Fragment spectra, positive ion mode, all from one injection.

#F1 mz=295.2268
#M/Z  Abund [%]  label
67.0550  12  C5H7+
81.0705  20  C6H9+
93.0704  11  C7H9+
95.0860  12  C7H11+
121.1014  15  C9H13+
157.0495  100
158.0529  12
203.0913  23
259.2056  13  C18H27O+ (loss of 2 H2O)
277.2161  46  C18H29O2+ (loss of H2O)
What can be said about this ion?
The ion is C18H31O3+. Eluted at 43.0 min.

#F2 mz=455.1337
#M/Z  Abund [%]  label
203.1067  17  C13H15O2+
229.0860  100  C14H13O3+
255.1015  13  C16H15O3+
257.0808  27  C15H13O4+
271.0964  11  C16H15O4+
287.0914  13  C16H15O5+
299.0915  22  C17H15O5+
315.0862  28  C17H15O6+
437.1231  15  C24H21O8+ (loss of H2O)
455.1339  9  C24H23O9+ precursor
Annotation?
Likely formula C24H22O9 ([M+H]+, ion C24H23O9+). Eluted at 42.5 min.

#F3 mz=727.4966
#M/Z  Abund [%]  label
114.1281  100  C7H16N+
202.2166  12  C12H28NO+
256.1656  11  C12H22N3O3+
271.1288  11  C12H19N2O5+
298.2489  23  C16H32N3O2+
299.2329  53  C16H31N2O3+
316.2594  13  C16H34N3O3+
439.3645  10  C24H47N4O3+
440.3479  17
710.4695  17  C36H64N5O9+ (loss of NH3)
Best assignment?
Best ion formula, uncertain: C36H67N6O9+. Eluted at 43.3 min.

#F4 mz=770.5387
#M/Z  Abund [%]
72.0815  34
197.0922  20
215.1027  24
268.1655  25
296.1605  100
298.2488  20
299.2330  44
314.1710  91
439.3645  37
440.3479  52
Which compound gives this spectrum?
Fragments with one fitting formula: 72.0815 C4H10N+. No formula scored well. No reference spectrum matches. Eluted at 42.5 min.

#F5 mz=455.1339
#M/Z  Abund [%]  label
178.0625  27  C10H10O3+•
179.0704  22  C10H11O3+
229.0860  100  C14H13O3+
257.0808  33  C15H13O4+
277.0707  20  C14H13O6+
287.0914  21  C16H15O5+
299.0914  28  C17H15O5+
315.0862  34  C17H15O6+
437.1232  18  C24H21O8+ (loss of H2O)
455.1336  22  C24H23O9+ precursor
Annotation?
Likely formula C24H22O9 ([M+H]+, ion C24H23O9+). Eluted at 42.8 min.

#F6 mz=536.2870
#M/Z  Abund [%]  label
72.0815  52  C4H10N+
120.0811  22  C8H10N+
174.0551  24  C10H8NO2+
199.1442  23  C10H19N2O2+
219.1492  61  C13H19N2O+
247.1441  100  C14H19N2O2+
259.0601  53  C14H11O5+
290.1499  37  C15H20N3O3+
299.0617  52
437.2184  25  C24H29N4O4+ (loss of C5H9NO)
Best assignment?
Likely formula C29H37N5O5 ([M+H]+, ion C29H38N5O5+). Eluted at 42.7 min.
Ranked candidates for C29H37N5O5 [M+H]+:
- 0.10 CC(C)C1NC(=O)C(Cc2ccccc2)NC(=O)C(CC(=O)c2ccccc2N)NC(=O)C(C(C)C)NC1=O (in silico)
- 0.90 not listed

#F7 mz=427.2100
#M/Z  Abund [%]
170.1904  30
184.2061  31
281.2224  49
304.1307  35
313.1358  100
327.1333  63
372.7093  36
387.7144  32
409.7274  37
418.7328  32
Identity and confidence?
Fragments with one fitting formula: 170.1904 C11H24N+. No formula scored well. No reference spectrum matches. Eluted at 42.5 min.

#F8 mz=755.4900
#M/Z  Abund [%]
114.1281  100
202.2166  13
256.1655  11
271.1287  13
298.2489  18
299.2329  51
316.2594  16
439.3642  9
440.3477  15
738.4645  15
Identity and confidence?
Mass differences fit NH3 to 738.4645. Fragments with one fitting formula: 114.1281 C7H16N+. No formula scored well. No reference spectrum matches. Eluted at 42.9 min.

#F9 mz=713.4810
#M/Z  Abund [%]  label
86.0970  14  C5H12N+
114.1281  100  C7H16N+
256.1656  13  C12H22N3O3+
270.2176  15  C14H28N3O2+
271.2015  32  C14H27N2O3+
285.1444  18  C13H21N2O5+
298.2489  16  C16H32N3O2+
299.2330  40  C16H31N2O3+
412.3167  14
696.4537  24  C35H62N5O9+ (loss of NH3)
What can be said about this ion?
Best ion formula, uncertain: C35H65N6O9+. Eluted at 42.7 min.

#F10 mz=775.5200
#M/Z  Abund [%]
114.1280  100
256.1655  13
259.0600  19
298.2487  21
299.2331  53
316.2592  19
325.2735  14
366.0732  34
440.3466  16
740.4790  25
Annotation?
Fragments with one fitting formula: 114.1280 C7H16N+. No formula scored well. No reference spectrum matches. Eluted at 42.5 min.

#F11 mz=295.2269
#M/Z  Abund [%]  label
67.0550  27  C5H7+
81.0705  39  C6H9+
93.0704  27  C7H9+
95.0860  25  C7H11+
121.1014  28  C9H13+
123.1170  23  C9H15+
157.0495  100
203.0914  23
259.2056  25  C18H27O+ (loss of 2 H2O)
277.2161  96  C18H29O2+ (loss of H2O)
What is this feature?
The ion is C18H31O3+. Eluted at 42.2 min.

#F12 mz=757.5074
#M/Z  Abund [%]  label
114.1280  100  C7H16N+
184.0734  19  C9H12O4+•
202.2165  20  C12H28NO+
256.1655  20  C12H22N3O3+
298.2488  28  C16H32N3O2+
299.2329  74  C16H31N2O3+
316.2595  21  C16H34N3O3+
439.3643  21  C24H47N4O3+
440.3478  32
740.4802  16  C37H66N5O10+ (loss of NH3)
Annotation?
Best ion formula, uncertain: C37H69N6O10+. Eluted at 42.6 min.

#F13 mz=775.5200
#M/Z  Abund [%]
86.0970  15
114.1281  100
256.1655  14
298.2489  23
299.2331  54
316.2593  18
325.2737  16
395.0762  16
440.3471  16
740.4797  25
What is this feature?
Fragments with one fitting formula: 114.1281 C7H16N+, 86.0970 C5H12N+. No formula scored well. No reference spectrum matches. Eluted at 43.3 min.

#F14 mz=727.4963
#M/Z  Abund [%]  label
114.1281  100  C7H16N+
202.2166  17  C12H28NO+
256.1656  16  C12H22N3O3+
298.2490  28  C16H32N3O2+
299.2330  62  C16H31N2O3+
316.2595  18  C16H34N3O3+
339.2531  20
439.3643  12  C24H47N4O3+
440.3482  23
692.4595  32  C36H62N5O8+ (loss of H2O + NH3)
Annotation?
Best ion formula, uncertain: C36H67N6O9+. Eluted at 42.7 min.

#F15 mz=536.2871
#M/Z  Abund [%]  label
72.0815  49  C4H10N+
120.0810  21  C8H10N+
174.0550  24  C10H8NO2+
199.1441  25  C10H19N2O2+
219.1492  57  C13H19N2O+
247.1440  100  C14H19N2O2+
259.0600  50  C14H11O5+
290.1497  38  C15H20N3O3+
299.0616  53
437.2182  27  C24H29N4O4+ (loss of C5H9NO)
What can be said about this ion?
Likely formula C29H37N5O5 ([M+H]+, ion C29H38N5O5+). Eluted at 43.2 min.
Ranked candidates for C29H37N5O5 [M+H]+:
- 0.10 CC(C)C1NC(=O)C(Cc2ccccc2)NC(=O)C(CC(=O)c2ccccc2N)NC(=O)C(C(C)C)NC1=O (in silico)
- 0.90 not listed

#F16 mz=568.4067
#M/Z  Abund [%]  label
89.0603  9
101.0714  14  C4H9N2O+
133.0861  8
209.1286  8  C11H17N2O2+
226.1551  29  C11H20N3O2+
227.1391  17  C11H19N2O3+
244.1656  9  C11H22N3O3+
269.2112  100  C16H29O3+
313.2375  15  C18H33O4+
324.1555  12  C15H22N3O5+
Identity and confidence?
Likely CCCCCCCCCCCCCC(=O)NC(CC(N)=O)C(=O)NC(CCC(N)=O)C(=O)NC(C=O)CC(C)C or a close isomer (C29H53N5O6, [M+H]+). Eluted at 43.3 min.
Ranked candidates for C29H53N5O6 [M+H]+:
- 0.70 CCCCCCCCCCCCCC(=O)NC(CC(N)=O)C(=O)NC(CCC(N)=O)C(=O)NC(C=O)CC(C)C
- 0.30 not listed

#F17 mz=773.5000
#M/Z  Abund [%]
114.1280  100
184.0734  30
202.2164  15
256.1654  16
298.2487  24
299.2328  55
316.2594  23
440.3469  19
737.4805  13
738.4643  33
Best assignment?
Mass differences fit H2O + NH3 to 738.4643, 2 H2O to 737.4805. Fragments with one fitting formula: 114.1280 C7H16N+. No formula scored well. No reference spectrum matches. Eluted at 42.7 min.

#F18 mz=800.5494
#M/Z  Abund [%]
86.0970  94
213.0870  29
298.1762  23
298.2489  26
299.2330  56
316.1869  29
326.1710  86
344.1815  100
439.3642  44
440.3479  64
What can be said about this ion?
Fragments with one fitting formula: 86.0970 C5H12N+. No formula scored well. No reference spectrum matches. Eluted at 42.8 min.

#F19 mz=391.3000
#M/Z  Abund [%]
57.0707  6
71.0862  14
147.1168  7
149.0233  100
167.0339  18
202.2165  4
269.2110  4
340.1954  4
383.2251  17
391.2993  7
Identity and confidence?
The ion is C28H39O+. Another ion of the same compound would help confirm this. Much of the strong signal is not assigned to this ion. Eluted at 43.0 min.

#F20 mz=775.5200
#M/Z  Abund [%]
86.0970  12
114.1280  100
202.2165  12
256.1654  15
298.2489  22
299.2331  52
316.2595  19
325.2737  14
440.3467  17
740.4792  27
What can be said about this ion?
Fragments with one fitting formula: 114.1280 C7H16N+, 86.0970 C5H12N+. No formula scored well. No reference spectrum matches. Eluted at 42.7 min.

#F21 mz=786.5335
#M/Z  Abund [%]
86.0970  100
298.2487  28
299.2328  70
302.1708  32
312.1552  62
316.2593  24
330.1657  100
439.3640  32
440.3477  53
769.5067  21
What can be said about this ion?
Mass differences fit NH3 to 769.5067. Fragments with one fitting formula: 86.0970 C5H12N+. No formula scored well. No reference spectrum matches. Eluted at 42.3 min.

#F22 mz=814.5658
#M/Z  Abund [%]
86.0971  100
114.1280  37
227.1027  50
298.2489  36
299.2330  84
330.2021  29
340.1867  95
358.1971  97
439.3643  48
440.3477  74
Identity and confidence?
Fragments with one fitting formula: 114.1280 C7H16N+, 86.0971 C5H12N+. No formula scored well. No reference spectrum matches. Eluted at 43.3 min.

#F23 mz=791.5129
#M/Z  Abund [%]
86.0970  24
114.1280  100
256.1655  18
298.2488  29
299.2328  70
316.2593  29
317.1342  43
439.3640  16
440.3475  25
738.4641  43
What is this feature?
Fragments with one fitting formula: 114.1280 C7H16N+, 86.0970 C5H12N+. No formula scored well. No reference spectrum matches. Eluted at 42.3 min.

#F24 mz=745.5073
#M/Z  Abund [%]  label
114.1280  100  C7H16N+
256.1655  15  C12H22N3O3+
271.1287  17  C12H19N2O5+
289.1393  13  C12H21N2O6+
298.2488  25  C16H32N3O2+
299.2328  58  C16H31N2O3+
316.2594  19  C16H34N3O3+
439.3642  13  C24H47N4O3+
440.3477  18
710.4695  30  C36H64N5O9+ (loss of H2O + NH3)
Which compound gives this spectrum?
Likely formula C36H68N6O10 ([M+H]+, ion C36H69N6O10+). Eluted at 42.9 min.

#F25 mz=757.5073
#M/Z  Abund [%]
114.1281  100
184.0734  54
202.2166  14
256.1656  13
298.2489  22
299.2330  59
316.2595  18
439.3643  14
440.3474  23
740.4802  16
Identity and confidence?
Mass differences fit NH3 to 740.4802. Fragments with one fitting formula: 114.1281 C7H16N+. Formula candidates: C40H70N4NaO8+ (score 0.11, explains 96%). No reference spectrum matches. Eluted at 43.4 min.

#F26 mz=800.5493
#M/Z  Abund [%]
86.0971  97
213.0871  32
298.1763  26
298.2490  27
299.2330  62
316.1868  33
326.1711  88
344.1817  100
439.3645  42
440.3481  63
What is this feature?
Fragments with one fitting formula: 86.0971 C5H12N+. No formula scored well. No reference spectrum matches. Eluted at 43.3 min.

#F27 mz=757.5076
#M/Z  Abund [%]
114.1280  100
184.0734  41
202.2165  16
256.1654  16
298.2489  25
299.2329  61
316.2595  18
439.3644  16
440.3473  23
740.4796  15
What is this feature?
Fragments with one fitting formula: 114.1280 C7H16N+. No formula scored well. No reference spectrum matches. Eluted at 42.8 min.

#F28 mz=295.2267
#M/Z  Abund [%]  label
67.0550  17  C5H7+
81.0705  26  C6H9+
93.0704  18  C7H9+
121.1015  19  C9H13+
123.1171  16  C9H15+
157.0496  100
203.0914  22
217.1951  17  C16H25+ (loss of C2H6O3)
259.2057  17  C18H27O+ (loss of 2 H2O)
277.2162  59  C18H29O2+ (loss of H2O)
What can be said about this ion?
The ion is C18H31O3+. Eluted at 42.5 min.

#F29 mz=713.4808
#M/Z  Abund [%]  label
114.1280  100  C7H16N+
202.2164  15  C12H28NO+
256.1656  13  C12H22N3O3+
296.0917  13  C17H14NO4+
298.2488  24  C16H32N3O2+
299.2330  56  C16H31N2O3+
316.2595  16  C16H34N3O3+
439.3643  13  C24H47N4O3+
440.3477  14
696.4536  34  C35H62N5O9+ (loss of NH3)
What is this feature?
Best ion formula, uncertain: C35H65N6O9+. Eluted at 42.2 min.

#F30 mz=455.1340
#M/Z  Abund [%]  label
178.0625  87  C10H10O3+•
179.0704  100  C10H11O3+
229.0859  100  C14H13O3+
257.0807  34  C15H13O4+
259.0601  28  C14H11O5+
277.0706  97  C14H13O6+
287.0913  23  C16H15O5+
299.0913  30  C17H15O5+
315.0861  35  C17H15O6+
455.1334  26  C24H23O9+ precursor
Which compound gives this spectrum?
Likely formula C24H22O9 ([M+H]+, ion C24H23O9+). Eluted at 43.1 min.

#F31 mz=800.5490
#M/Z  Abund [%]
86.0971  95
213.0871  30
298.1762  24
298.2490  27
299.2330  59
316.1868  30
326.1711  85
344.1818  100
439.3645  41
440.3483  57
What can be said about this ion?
Fragments with one fitting formula: 86.0971 C5H12N+. No formula scored well. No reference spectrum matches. Eluted at 42.5 min.

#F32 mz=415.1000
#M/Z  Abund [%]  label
109.1015  11
125.0599  19  C7H9O2+
135.1169  12
139.0390  100  C7H7O3+
207.1016  12
249.0757  10  C13H13O5+
259.0601  24  C14H11O5+
277.0706  53  C14H13O6+
305.0655  13  C15H13O7+
323.0912  13  C19H15O5+ (loss of C2H4O4)
Which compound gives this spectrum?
Likely formula C21H18O9 ([M+H]+, ion C21H19O9+). A better scan would help confirm this. Eluted at 43.3 min.

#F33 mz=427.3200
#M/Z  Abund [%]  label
147.1169  26  C11H15+
149.1326  12  C11H17+
161.1326  16  C12H17+
165.1275  100  C11H17O+
191.1431  14  C13H19O+
217.1588  12  C15H21O+
313.1358  18
327.1334  13
391.2996  21  C28H39O+ (loss of 2 H2O)
409.3104  11  C28H41O2+ (loss of H2O)
Which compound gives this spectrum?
Best ion formula, uncertain: C28H43O3+. A better scan would help confirm this. Eluted at 42.9 min.

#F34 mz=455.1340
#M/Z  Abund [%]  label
125.0599  14  C7H9O2+
178.0625  85  C10H10O3+•
179.0703  94  C10H11O3+
229.0859  46  C14H13O3+
257.0808  14  C15H13O4+
259.0600  30  C14H11O5+
277.0705  100  C14H13O6+
299.0912  15  C17H15O5+
315.0862  16  C17H15O6+
316.0941  18  C17H16O6+•
Which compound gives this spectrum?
Likely formula C24H22O9 ([M+H]+, ion C24H23O9+). Eluted at 43.4 min.

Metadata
Organism or sample type: Aspergillus nidulans
MS platform: Q Exactive
Preparation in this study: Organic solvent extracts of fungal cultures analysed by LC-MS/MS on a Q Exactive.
Strain: FGSC A4
Extract: organic solvent extract
Genotype: rpdA knockdown
Data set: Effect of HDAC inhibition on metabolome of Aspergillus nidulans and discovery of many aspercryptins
Keywords: HDAC inhibition, natural products, Secondary Metabolites, aspercryptin, fellutamide
MassIVE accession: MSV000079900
